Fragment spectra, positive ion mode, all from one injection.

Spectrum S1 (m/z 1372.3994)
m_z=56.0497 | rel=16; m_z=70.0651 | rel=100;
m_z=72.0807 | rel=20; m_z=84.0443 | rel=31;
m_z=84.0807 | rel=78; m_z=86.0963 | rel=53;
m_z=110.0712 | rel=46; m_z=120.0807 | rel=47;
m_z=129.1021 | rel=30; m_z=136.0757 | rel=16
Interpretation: Fragments with one fitting formula: 120.0807 C8H10N+, 110.0712 C5H8N3+, 86.0963 C5H12N+, 84.0807 C5H10N+, 70.0651 C4H8N+. Often a marker: 120.0807 (phenylalanine immonium), 110.0712 (histidine immonium), 86.0963 (leucine or isoleucine immonium); isomers are possible. Elutes at 307 s.

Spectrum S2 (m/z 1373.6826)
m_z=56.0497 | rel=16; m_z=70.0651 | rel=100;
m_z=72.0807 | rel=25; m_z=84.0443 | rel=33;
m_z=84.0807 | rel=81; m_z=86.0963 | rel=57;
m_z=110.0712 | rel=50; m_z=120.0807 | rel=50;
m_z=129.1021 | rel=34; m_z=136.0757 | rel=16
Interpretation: Fragments with one fitting formula: 120.0807 C8H10N+, 110.0712 C5H8N3+, 86.0963 C5H12N+, 84.0807 C5H10N+, 70.0651 C4H8N+. Often a marker: 120.0807 (phenylalanine immonium), 110.0712 (histidine immonium), 86.0963 (leucine or isoleucine immonium); isomers are possible. Elutes at 307 s.

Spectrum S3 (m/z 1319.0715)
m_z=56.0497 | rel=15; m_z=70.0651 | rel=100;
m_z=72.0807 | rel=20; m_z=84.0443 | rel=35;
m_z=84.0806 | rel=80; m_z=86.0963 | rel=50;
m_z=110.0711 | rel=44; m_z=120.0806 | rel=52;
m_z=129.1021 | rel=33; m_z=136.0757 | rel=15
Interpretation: Fragments with one fitting formula: 120.0806 C8H10N+, 110.0711 C5H8N3+, 86.0963 C5H12N+, 84.0806 C5H10N+, 70.0651 C4H8N+. Often a marker: 120.0806 (phenylalanine immonium), 110.0711 (histidine immonium), 86.0963 (leucine or isoleucine immonium); isomers are possible. Elutes at 308 s.

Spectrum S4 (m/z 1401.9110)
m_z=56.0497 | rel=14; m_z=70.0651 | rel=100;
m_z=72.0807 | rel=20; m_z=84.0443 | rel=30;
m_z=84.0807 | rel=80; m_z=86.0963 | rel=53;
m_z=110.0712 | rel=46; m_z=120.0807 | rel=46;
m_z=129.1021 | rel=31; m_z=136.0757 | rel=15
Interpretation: Fragments with one fitting formula: 120.0807 C8H10N+, 110.0712 C5H8N3+, 86.0963 C5H12N+, 84.0807 C5H10N+, 70.0651 C4H8N+. Often a marker: 120.0807 (phenylalanine immonium), 110.0712 (histidine immonium), 86.0963 (leucine or isoleucine immonium); isomers are possible. Elutes at 311 s.

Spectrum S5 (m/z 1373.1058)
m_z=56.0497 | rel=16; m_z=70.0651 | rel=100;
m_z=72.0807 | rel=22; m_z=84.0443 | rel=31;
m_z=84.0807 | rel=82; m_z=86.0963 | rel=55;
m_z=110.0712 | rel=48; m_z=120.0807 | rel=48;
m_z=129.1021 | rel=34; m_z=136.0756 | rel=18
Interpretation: Fragments with one fitting formula: 120.0807 C8H10N+, 110.0712 C5H8N3+, 86.0963 C5H12N+, 84.0807 C5H10N+, 70.0651 C4H8N+. Often a marker: 120.0807 (phenylalanine immonium), 110.0712 (histidine immonium), 86.0963 (leucine or isoleucine immonium); isomers are possible. Elutes at 307 s.

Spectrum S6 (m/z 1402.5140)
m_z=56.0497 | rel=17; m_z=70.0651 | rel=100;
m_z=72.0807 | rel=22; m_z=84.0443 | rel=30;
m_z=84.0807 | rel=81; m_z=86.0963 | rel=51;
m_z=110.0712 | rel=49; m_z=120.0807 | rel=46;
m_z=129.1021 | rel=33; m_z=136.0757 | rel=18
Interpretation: Fragments with one fitting formula: 120.0807 C8H10N+, 110.0712 C5H8N3+, 86.0963 C5H12N+, 84.0807 C5H10N+, 70.0651 C4H8N+. Often a marker: 120.0807 (phenylalanine immonium), 110.0712 (histidine immonium), 86.0963 (leucine or isoleucine immonium); isomers are possible. Elutes at 310 s.

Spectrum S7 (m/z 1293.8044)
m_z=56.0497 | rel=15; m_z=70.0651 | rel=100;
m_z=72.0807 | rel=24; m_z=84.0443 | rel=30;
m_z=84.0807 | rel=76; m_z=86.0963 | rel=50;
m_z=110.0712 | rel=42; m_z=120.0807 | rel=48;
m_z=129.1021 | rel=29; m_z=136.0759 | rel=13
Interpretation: Fragments with one fitting formula: 120.0807 C8H10N+, 110.0712 C5H8N3+, 86.0963 C5H12N+, 84.0807 C5H10N+, 70.0651 C4H8N+. Often a marker: 120.0807 (phenylalanine immonium), 110.0712 (histidine immonium), 86.0963 (leucine or isoleucine immonium); isomers are possible. Elutes at 306 s.

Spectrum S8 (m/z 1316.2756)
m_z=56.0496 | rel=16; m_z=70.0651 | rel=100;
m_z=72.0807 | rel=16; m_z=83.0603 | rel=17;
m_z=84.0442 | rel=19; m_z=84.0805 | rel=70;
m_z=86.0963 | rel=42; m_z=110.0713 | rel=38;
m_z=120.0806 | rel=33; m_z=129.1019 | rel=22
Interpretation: Fragments with one fitting formula: 120.0806 C8H10N+, 110.0713 C5H8N3+, 86.0963 C5H12N+, 84.0805 C5H10N+, 70.0651 C4H8N+. Often a marker: 120.0806 (phenylalanine immonium), 110.0713 (histidine immonium), 86.0963 (leucine or isoleucine immonium); isomers are possible. Elutes at 309 s.

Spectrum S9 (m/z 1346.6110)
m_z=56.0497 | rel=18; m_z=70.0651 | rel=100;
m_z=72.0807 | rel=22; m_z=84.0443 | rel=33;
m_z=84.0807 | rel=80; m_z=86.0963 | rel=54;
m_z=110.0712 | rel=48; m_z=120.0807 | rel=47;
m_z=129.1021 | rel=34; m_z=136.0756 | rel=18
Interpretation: Fragments with one fitting formula: 120.0807 C8H10N+, 110.0712 C5H8N3+, 86.0963 C5H12N+, 84.0807 C5H10N+, 70.0651 C4H8N+. Often a marker: 120.0807 (phenylalanine immonium), 110.0712 (histidine immonium), 86.0963 (leucine or isoleucine immonium); isomers are possible. Elutes at 309 s.

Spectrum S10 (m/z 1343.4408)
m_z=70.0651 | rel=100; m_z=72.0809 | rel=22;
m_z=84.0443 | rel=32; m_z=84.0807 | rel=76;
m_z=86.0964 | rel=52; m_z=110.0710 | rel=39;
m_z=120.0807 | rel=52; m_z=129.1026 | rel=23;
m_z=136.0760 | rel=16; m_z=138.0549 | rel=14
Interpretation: Fragments with one fitting formula: 120.0807 C8H10N+, 110.0710 C5H8N3+, 86.0964 C5H12N+, 84.0807 C5H10N+, 70.0651 C4H8N+. Often a marker: 120.0807 (phenylalanine immonium), 110.0710 (histidine immonium), 86.0964 (leucine or isoleucine immonium); isomers are possible. Elutes at 311 s.

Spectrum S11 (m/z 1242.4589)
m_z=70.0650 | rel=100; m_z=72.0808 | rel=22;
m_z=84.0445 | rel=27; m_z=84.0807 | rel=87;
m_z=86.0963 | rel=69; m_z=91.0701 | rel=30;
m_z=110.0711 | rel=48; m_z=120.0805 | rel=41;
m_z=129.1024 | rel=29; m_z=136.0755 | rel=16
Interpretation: Fragments with one fitting formula: 120.0805 C8H10N+, 110.0711 C5H8N3+, 86.0963 C5H12N+, 84.0807 C5H10N+, 70.0650 C4H8N+. Often a marker: 120.0805 (phenylalanine immonium), 110.0711 (histidine immonium), 86.0963 (leucine or isoleucine immonium); isomers are possible. Elutes at 313 s.

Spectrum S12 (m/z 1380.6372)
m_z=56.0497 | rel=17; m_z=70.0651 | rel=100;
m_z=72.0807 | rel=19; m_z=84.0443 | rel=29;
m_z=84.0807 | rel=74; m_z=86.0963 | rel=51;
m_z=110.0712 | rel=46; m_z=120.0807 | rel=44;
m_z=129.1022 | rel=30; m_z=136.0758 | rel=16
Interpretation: Fragments with one fitting formula: 120.0807 C8H10N+, 110.0712 C5H8N3+, 86.0963 C5H12N+, 84.0807 C5H10N+, 70.0651 C4H8N+. Often a marker: 120.0807 (phenylalanine immonium), 110.0712 (histidine immonium), 86.0963 (leucine or isoleucine immonium); isomers are possible. Elutes at 311 s.

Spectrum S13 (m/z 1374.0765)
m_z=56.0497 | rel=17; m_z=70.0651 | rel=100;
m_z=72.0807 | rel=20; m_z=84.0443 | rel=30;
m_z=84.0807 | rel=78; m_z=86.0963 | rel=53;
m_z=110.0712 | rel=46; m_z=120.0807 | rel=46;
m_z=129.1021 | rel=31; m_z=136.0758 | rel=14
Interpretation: Fragments with one fitting formula: 120.0807 C8H10N+, 110.0712 C5H8N3+, 86.0963 C5H12N+, 84.0807 C5H10N+, 70.0651 C4H8N+. Often a marker: 120.0807 (phenylalanine immonium), 110.0712 (histidine immonium), 86.0963 (leucine or isoleucine immonium); isomers are possible. Elutes at 308 s.

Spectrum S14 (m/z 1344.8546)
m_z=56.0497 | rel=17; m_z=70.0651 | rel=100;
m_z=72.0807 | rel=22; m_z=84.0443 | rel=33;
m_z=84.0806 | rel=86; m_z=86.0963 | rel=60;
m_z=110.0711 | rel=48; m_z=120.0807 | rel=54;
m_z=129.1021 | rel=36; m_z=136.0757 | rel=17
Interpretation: Fragments with one fitting formula: 120.0807 C8H10N+, 110.0711 C5H8N3+, 86.0963 C5H12N+, 84.0806 C5H10N+, 70.0651 C4H8N+. Often a marker: 120.0807 (phenylalanine immonium), 110.0711 (histidine immonium), 86.0963 (leucine or isoleucine immonium); isomers are possible. Elutes at 308 s.

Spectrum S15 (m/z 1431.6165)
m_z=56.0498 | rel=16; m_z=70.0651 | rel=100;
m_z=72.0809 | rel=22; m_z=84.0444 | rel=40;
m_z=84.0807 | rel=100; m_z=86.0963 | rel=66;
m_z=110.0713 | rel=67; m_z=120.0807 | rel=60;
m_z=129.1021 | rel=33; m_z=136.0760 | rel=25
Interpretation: Fragments with one fitting formula: 120.0807 C8H10N+, 110.0713 C5H8N3+, 86.0963 C5H12N+, 84.0807 C5H10N+, 70.0651 C4H8N+. Often a marker: 120.0807 (phenylalanine immonium), 110.0713 (histidine immonium), 86.0963 (leucine or isoleucine immonium); isomers are possible. Elutes at 308 s.

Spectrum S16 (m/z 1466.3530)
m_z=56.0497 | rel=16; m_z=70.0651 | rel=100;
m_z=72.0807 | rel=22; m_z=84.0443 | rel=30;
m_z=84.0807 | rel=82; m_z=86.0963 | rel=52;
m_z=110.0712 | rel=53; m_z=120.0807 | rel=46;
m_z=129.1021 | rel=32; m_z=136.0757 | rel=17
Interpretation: Fragments with one fitting formula: 120.0807 C8H10N+, 110.0712 C5H8N3+, 86.0963 C5H12N+, 84.0807 C5H10N+, 70.0651 C4H8N+. Often a marker: 120.0807 (phenylalanine immonium), 110.0712 (histidine immonium), 86.0963 (leucine or isoleucine immonium); isomers are possible. Elutes at 306 s.

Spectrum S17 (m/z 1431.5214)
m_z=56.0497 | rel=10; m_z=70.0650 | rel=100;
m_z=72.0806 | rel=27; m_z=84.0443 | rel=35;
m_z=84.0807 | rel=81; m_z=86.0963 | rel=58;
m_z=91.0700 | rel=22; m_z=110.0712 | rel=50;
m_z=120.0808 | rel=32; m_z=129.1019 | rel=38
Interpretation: Fragments with one fitting formula: 129.1019 C6H13N2O+, 110.0712 C5H8N3+, 86.0963 C5H12N+, 84.0807 C5H10N+, 70.0650 C4H8N+. Often a marker: 110.0712 (histidine immonium), 86.0963 (leucine or isoleucine immonium), 84.0807 (lysine or pipecolate immonium); isomers are possible. Elutes at 308 s.

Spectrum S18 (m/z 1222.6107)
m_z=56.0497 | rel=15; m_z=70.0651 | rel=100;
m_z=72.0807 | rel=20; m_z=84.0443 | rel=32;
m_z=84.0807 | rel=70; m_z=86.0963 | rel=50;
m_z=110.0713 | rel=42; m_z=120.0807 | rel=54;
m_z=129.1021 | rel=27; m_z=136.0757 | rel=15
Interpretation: Fragments with one fitting formula: 120.0807 C8H10N+, 110.0713 C5H8N3+, 86.0963 C5H12N+, 84.0807 C5H10N+, 70.0651 C4H8N+. Often a marker: 120.0807 (phenylalanine immonium), 110.0713 (histidine immonium), 86.0963 (leucine or isoleucine immonium); isomers are possible. Elutes at 306 s.

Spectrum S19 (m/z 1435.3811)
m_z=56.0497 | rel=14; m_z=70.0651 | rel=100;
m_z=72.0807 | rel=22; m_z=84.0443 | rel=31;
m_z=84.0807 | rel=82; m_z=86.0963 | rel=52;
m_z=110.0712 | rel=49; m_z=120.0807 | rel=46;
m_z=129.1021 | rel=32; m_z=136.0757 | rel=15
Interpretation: Fragments with one fitting formula: 120.0807 C8H10N+, 110.0712 C5H8N3+, 86.0963 C5H12N+, 84.0807 C5H10N+, 70.0651 C4H8N+. Often a marker: 120.0807 (phenylalanine immonium), 110.0712 (histidine immonium), 86.0963 (leucine or isoleucine immonium); isomers are possible. Elutes at 313 s.

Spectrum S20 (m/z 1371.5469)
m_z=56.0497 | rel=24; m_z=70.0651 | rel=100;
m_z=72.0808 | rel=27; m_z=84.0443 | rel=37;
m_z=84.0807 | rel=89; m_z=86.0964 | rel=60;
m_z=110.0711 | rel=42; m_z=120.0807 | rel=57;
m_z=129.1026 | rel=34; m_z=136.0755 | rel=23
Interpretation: Fragments with one fitting formula: 120.0807 C8H10N+, 110.0711 C5H8N3+, 86.0964 C5H12N+, 84.0807 C5H10N+, 70.0651 C4H8N+. Often a marker: 120.0807 (phenylalanine immonium), 110.0711 (histidine immonium), 86.0964 (leucine or isoleucine immonium); isomers are possible. Elutes at 307 s.

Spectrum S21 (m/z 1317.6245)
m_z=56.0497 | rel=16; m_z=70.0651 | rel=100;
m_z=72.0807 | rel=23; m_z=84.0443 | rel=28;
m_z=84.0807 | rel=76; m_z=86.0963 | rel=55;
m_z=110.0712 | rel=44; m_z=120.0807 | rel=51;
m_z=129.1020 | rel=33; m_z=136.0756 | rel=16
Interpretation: Fragments with one fitting formula: 120.0807 C8H10N+, 110.0712 C5H8N3+, 86.0963 C5H12N+, 84.0807 C5H10N+, 70.0651 C4H8N+. Often a marker: 120.0807 (phenylalanine immonium), 110.0712 (histidine immonium), 86.0963 (leucine or isoleucine immonium); isomers are possible. Elutes at 312 s.

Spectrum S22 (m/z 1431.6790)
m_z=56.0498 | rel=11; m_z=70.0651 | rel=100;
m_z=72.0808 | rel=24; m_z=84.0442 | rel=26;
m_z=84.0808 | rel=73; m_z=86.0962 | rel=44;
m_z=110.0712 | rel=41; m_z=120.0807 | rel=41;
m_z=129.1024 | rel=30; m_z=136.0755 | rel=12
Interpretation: Fragments with one fitting formula: 120.0807 C8H10N+, 110.0712 C5H8N3+, 86.0962 C5H12N+, 84.0808 C5H10N+, 70.0651 C4H8N+. Often a marker: 120.0807 (phenylalanine immonium), 110.0712 (histidine immonium), 86.0962 (leucine or isoleucine immonium); isomers are possible. Elutes at 314 s.

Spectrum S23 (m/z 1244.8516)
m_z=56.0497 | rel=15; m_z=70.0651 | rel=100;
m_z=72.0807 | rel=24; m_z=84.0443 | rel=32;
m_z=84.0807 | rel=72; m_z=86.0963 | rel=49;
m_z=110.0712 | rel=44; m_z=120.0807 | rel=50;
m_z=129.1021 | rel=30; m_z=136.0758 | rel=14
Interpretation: Fragments with one fitting formula: 120.0807 C8H10N+, 110.0712 C5H8N3+, 86.0963 C5H12N+, 84.0807 C5H10N+, 70.0651 C4H8N+. Often a marker: 120.0807 (phenylalanine immonium), 110.0712 (histidine immonium), 86.0963 (leucine or isoleucine immonium); isomers are possible. Elutes at 307 s.

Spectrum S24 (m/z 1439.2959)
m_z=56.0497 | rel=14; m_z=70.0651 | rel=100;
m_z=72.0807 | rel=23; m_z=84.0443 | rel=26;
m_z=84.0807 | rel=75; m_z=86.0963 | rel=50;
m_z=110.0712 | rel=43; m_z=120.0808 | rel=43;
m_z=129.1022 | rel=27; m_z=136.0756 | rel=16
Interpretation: Fragments with one fitting formula: 120.0808 C8H10N+, 110.0712 C5H8N3+, 86.0963 C5H12N+, 84.0807 C5H10N+, 70.0651 C4H8N+. Often a marker: 120.0808 (phenylalanine immonium), 110.0712 (histidine immonium), 86.0963 (leucine or isoleucine immonium); isomers are possible. Elutes at 311 s.

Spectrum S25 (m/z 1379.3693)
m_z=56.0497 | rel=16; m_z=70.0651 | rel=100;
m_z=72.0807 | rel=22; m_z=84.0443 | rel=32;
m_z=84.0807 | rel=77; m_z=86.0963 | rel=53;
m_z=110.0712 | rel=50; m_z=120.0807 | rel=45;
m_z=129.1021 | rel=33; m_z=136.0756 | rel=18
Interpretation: Fragments with one fitting formula: 120.0807 C8H10N+, 110.0712 C5H8N3+, 86.0963 C5H12N+, 84.0807 C5H10N+, 70.0651 C4H8N+. Often a marker: 120.0807 (phenylalanine immonium), 110.0712 (histidine immonium), 86.0963 (leucine or isoleucine immonium); isomers are possible. Elutes at 310 s.

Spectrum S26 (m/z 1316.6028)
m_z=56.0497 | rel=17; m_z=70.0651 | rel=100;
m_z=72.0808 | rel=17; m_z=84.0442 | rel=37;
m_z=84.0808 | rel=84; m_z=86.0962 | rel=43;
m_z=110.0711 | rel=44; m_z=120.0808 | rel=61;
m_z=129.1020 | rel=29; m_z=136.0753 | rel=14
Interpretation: Fragments with one fitting formula: 120.0808 C8H10N+, 110.0711 C5H8N3+, 86.0962 C5H12N+, 84.0808 C5H10N+, 70.0651 C4H8N+. Often a marker: 120.0808 (phenylalanine immonium), 110.0711 (histidine immonium), 86.0962 (leucine or isoleucine immonium); isomers are possible. Elutes at 312 s.

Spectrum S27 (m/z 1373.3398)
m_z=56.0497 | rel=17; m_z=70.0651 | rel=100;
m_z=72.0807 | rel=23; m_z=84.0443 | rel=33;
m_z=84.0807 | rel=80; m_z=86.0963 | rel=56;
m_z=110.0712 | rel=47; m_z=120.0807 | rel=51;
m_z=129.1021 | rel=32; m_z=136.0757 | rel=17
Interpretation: Fragments with one fitting formula: 120.0807 C8H10N+, 110.0712 C5H8N3+, 86.0963 C5H12N+, 84.0807 C5H10N+, 70.0651 C4H8N+. Often a marker: 120.0807 (phenylalanine immonium), 110.0712 (histidine immonium), 86.0963 (leucine or isoleucine immonium); isomers are possible. Elutes at 310 s.

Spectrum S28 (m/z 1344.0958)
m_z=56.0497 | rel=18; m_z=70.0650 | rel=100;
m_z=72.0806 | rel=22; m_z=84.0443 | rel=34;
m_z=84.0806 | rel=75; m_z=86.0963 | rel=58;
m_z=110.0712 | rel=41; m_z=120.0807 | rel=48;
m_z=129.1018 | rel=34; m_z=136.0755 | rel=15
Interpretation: Fragments with one fitting formula: 120.0807 C8H10N+, 110.0712 C5H8N3+, 86.0963 C5H12N+, 84.0806 C5H10N+, 70.0650 C4H8N+. Often a marker: 120.0807 (phenylalanine immonium), 110.0712 (histidine immonium), 86.0963 (leucine or isoleucine immonium); isomers are possible. Elutes at 309 s.

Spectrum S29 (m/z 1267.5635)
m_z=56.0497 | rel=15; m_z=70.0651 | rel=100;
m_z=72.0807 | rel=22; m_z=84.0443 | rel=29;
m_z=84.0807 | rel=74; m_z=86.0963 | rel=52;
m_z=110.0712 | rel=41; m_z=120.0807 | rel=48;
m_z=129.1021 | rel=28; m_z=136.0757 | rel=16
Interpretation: Fragments with one fitting formula: 120.0807 C8H10N+, 110.0712 C5H8N3+, 86.0963 C5H12N+, 84.0807 C5H10N+, 70.0651 C4H8N+. Often a marker: 120.0807 (phenylalanine immonium), 110.0712 (histidine immonium), 86.0963 (leucine or isoleucine immonium); isomers are possible. Elutes at 311 s.

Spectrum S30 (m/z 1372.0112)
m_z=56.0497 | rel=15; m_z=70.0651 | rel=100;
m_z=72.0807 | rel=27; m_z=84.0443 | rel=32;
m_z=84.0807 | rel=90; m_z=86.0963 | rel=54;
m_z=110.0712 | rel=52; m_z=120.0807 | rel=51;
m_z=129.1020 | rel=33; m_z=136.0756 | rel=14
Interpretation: Fragments with one fitting formula: 120.0807 C8H10N+, 110.0712 C5H8N3+, 86.0963 C5H12N+, 84.0807 C5H10N+, 70.0651 C4H8N+. Often a marker: 120.0807 (phenylalanine immonium), 110.0712 (histidine immonium), 86.0963 (leucine or isoleucine immonium); isomers are possible. Elutes at 311 s.

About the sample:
Source: Mus musculus
Mass spectrometer: Q Exactive
Run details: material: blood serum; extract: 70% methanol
Dataset: BAAT knockout mouse metabolome
Accession: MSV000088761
